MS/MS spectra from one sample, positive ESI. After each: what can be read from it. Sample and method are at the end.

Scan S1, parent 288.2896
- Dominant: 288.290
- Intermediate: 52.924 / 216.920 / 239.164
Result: Composition C17H38NO2+; not identified further. This scan alone may not settle the call. tR 25.3 min.

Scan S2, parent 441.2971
- Dominant: 159.065 [C7H11O4+] / 265.253 [C18H33O+] / 381.300 [C23H41O4+ (C3HNa lost)] / 441.295 [C26H42NaO4+ precursor]
- Intermediate: 57.070 [C4H9+] / 67.054 [C5H7+] / 69.070 [C5H9+] / 81.070 [C6H9+] / 83.086 [C6H11+] / 95.086 [C7H11+] / 97.101 [C7H13+] / 109.101 [C8H13+] / 111.117 [C8H15+] / 117.055 [C5H9O3+] / 121.101 [C9H13+] / 135.117 [C10H15+] / 149.133 [C11H17+] / 184.176 / 225.986 / 247.242 [C18H31+] / 274.227 / 275.011 / 280.934 / 300.286 / 315.360 / 363.164
Result: C26H42NaO4+; most likely C26H42O4 as [M+Na]+. No structure assigned. Another ion of the same compound would help confirm this. (p = 0.79). tR 25.1 min.

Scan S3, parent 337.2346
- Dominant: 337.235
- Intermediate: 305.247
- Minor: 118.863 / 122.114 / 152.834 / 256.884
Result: Best ion formula, uncertain: C18H34NaO4+. Another ion of the same compound would help confirm this. tR 25.2 min.

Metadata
Source given for the study: environmental samples
Extract: PPL solid-phase extraction
Material: algae extract 5% in marine DOM
Method: laboratory 24
Project: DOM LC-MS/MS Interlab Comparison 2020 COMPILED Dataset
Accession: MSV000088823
